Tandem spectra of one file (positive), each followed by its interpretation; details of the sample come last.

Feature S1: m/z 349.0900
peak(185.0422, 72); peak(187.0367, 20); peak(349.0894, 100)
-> C15H18NaO8+; most likely C15H18O8 as [M+Na]+. No structure assigned. Eluted at 1.7 min.
Structure candidates for C15H18O8 [M+Na]+, most likely first: 16% O=C(O)C=Cc1ccccc1OC1OC(CO)C(O)C(O)C1O | 4% O=C(O)C(=Cc1ccccc1)OC1OC(CO)C(O)C(O)C1O | 80% not listed
Fragment ions: 185.0422 C6H10NaO5+ | 187.0367 C9H8NaO3+ | 349.0894 C15H18NaO8+ precursor

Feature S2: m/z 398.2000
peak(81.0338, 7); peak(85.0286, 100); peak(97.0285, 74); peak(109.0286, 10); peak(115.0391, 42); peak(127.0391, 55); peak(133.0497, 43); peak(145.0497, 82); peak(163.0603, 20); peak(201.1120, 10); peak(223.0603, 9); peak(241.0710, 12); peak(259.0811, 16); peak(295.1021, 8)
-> [M+NH4]+ of C16H28O10; a weak lead is C=C(C)CCOC1OC(COC2OCC(O)C(O)C2O)C(O)C(O)C1O or something close to it. Class: Fatty Acyls. Eluted at 1.8 min.
Structure candidates for C16H28O10 [M+NH4]+, most likely first: 8% C=C(C)CCOC1OC(COC2OCC(O)C(O)C2O)C(O)C(O)C1O | 5% C=C(C)CCOC1OC(COC2OC(CO)C(O)C2O)C(O)C(O)C1O | 5% CCC=CCOC1OC(COC2OCC(O)C(O)C2O)C(O)C(O)C1O | 82% not listed
Fragment ions: 81.0338 C5H5O+ | 85.0286 C4H5O2+ | 97.0285 C5H5O2+ | 109.0286 C6H5O2+ | 115.0391 C5H7O3+ | 127.0391 C6H7O3+ | 133.0497 C5H9O4+ | 145.0497 C6H9O4+ | 163.0603 C6H11O5+ | 201.1120 C10H17O4+ | 295.1021 C11H19O9+

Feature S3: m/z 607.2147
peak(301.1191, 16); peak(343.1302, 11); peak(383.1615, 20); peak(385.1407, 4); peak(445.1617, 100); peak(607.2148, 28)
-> Candidate ion formulas, none certain: C28H35N2O13+ 0.56. Assuming C28H35N2O13+: assigned ions: 445.1617 C22H25N2O8+, 385.1407 C20H21N2O6+, 383.1615 C21H23N2O5+, 343.1302 C18H19N2O5+, 301.1191 C16H17N2O4+. Precursor loses C6H10O5 to 445.1617. Eluted at 1.8 min.

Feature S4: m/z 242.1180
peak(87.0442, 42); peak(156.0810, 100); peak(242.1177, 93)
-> C15H16NO2+; most likely C15H16NO2 as [M]+. No structure assigned. Class: Pyridines and derivatives. Eluted at 1.8 min.
Structure candidates for C15H16NO2 [M]+, most likely first: 22% O=C(O)CCC[n+]1ccc(-c2ccccc2)cc1 (in silico) | 78% not listed
Fragment ions: 87.0442 C4H7O2+ | 156.0810 C11H10N+ (loss of C4H6O2) | 242.1177 C15H16NO2+ precursor

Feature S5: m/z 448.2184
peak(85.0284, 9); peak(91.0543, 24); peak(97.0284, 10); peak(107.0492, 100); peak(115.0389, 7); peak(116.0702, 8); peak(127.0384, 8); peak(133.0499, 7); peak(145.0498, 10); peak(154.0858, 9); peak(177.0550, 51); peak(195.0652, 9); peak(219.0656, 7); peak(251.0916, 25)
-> By mass alone: 116.0702 C5H10NO2+, 115.0389 C5H7O3+, 107.0492 C7H7O+, 97.0284 C5H5O2+, 91.0543 C7H7+, 85.0284 C4H5O2+. Commonly read as 91.0543 (benzyl or tropylium), though other structures fit. Eluted at 1.8 min.

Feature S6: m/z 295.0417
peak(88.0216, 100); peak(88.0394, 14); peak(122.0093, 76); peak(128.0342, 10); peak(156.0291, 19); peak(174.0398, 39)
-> Best ion formula, uncertain: C9H15N2O5S2+. This ion alone may not settle the call. Eluted at 1.9 min.
Fragment ions: 88.0216 C3H6NS+ | 88.0394 C3H6NO2+ | 128.0342 C5H6NO3+ | 156.0291 C6H6NO4+

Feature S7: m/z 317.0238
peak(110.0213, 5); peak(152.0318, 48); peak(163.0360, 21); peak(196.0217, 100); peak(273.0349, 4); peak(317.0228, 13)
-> Best ion formula, uncertain: C9H14N2NaO5S2+. Class: Carboxylic acids and derivatives. Eluted at 1.9 min.
Fragment ions: 110.0213 C3H5NNaO2+ | 152.0318 C5H7NNaO3+ | 273.0349 C8H14N2NaO3S2+ (loss of CO2) | 317.0228 C9H14N2NaO5S2+ precursor

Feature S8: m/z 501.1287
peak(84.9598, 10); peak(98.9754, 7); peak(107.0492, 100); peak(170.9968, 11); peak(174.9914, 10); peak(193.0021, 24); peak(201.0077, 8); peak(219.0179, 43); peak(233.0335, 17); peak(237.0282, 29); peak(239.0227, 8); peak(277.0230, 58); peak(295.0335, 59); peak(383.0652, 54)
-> Likely metal adduct ion. Eluted at 1.9 min.

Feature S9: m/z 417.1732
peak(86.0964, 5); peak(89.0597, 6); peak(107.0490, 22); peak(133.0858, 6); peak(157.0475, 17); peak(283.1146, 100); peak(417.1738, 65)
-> Best ion formula, uncertain: C17H30NaO10+. This ion alone may not settle the call. Eluted at 1.9 min.
Fragment ions: 89.0597 C4H9O2+ | 107.0490 C7H7O+ | 133.0858 C6H13O3+ | 157.0475 C5H10NaO4+ | 283.1146 C12H20NaO6+ | 417.1738 C17H30NaO10+ precursor

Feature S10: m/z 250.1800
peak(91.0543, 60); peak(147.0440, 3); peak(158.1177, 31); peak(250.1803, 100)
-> C15H24NO2+; most likely C15H24NO2 as [M]+. No structure assigned. Eluted at 1.9 min.
Structure candidates, most likely first: 14% C[N+](C)(CCCCCC(=O)O)Cc1ccccc1 as [M]+ (in silico) | 4% 8-(benzylamino)octanoic acid, O=C(O)CCCCCCCNCc1ccccc1 as [M+H]+ | 82% not listed
Fragment ions: 91.0543 C7H7+ | 158.1177 C8H16NO2+ (loss of C7H8) | 250.1803 C15H24NO2+ precursor

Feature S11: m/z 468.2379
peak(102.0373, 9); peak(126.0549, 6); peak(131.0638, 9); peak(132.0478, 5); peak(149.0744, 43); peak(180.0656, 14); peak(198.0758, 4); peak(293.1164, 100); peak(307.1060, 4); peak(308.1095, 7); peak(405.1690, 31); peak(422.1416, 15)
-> Candidate ion formulas, none certain: C19H38N3O8S+ 0.53. Assuming C19H38N3O8S+: main product ions: 405.1690 C17H29N2O7S+, 308.1095 C10H18N3O8+, 293.1164 C11H21N2O5S+, 198.0758 C9H12NO4+, 180.0656 C9H10NO3+, 149.0744 C5H13N2OS+, 132.0478 C5H10NOS+, 131.0638 C5H11N2S+, 126.0549 C6H8NO2+, 102.0373 C4H8NS+. Eluted at 2.0 min.

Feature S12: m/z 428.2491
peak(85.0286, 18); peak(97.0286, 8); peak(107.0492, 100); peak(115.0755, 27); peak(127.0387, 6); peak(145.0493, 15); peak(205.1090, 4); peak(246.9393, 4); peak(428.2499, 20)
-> Candidate ion formulas, none certain: C18H38NO10+ 0.83. Top candidate: [M+NH4]+ of C18H34O10. Assuming C18H38NO10+: main product ions: 145.0493 C6H9O4+, 127.0387 C6H7O3+, 115.0755 C6H11O2+, 107.0492 C7H7O+, 97.0286 C5H5O2+, 85.0286 C4H5O2+. Eluted at 2.0 min.

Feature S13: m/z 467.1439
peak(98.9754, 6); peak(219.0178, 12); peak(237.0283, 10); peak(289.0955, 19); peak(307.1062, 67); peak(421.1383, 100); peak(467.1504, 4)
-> Likely metal adduct ion. Eluted at 2.0 min.

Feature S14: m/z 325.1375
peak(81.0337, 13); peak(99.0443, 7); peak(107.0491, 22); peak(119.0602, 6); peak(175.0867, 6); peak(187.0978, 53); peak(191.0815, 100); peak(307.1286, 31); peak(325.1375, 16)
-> Tentatively Quinoxalinedione + 2Methyl +, Cc1cc2[nH]c(=O)c(=O)n(CC(O)C(O)C(O)CO)c2cc1C (C15H20N2O6, [M+H]+). Eluted at 2.0 min.
Fragment ions: 81.0337 C5H5O+ | 99.0443 C5H7O2+ | 107.0491 C7H7O+ | 119.0602 C7H7N2+ | 175.0867 C10H11N2O+ | 191.0815 C10H11N2O2+ | 307.1286 C15H19N2O5+ (loss of H2O) | 325.1375 C15H21N2O6+ precursor

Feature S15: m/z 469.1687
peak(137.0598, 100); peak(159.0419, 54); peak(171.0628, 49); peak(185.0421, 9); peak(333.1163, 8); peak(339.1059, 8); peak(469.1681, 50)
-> Likely CCC(C)(O)C(O)C(=O)OCc1ccc(OC2OC(CO)C(O)C(O)C2O)c(OC)c1 or a close isomer (C20H30O11, [M+Na]+). Class: Organooxygen compounds. Eluted at 2.0 min.
Structure candidates for C20H30O11 [M+Na]+, most likely first: 23% CCC(C)(O)C(O)C(=O)OCc1ccc(OC2OC(CO)C(O)C(O)C2O)c(OC)c1 | 77% not listed
Fragment ions: 137.0598 C8H9O2+ | 159.0419 C8H8NaO2+ | 171.0628 C6H12NaO4+ | 185.0421 C6H10NaO5+ | 333.1163 C12H22NaO9+ | 339.1059 C14H20NaO8+ | 469.1681 C20H30NaO11+ precursor

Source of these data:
Organism or sample type: Cucumis melo
Mass spectrometer: Q Exactive
Time: 5 days
Material: root, start section
Title: bacterized roots
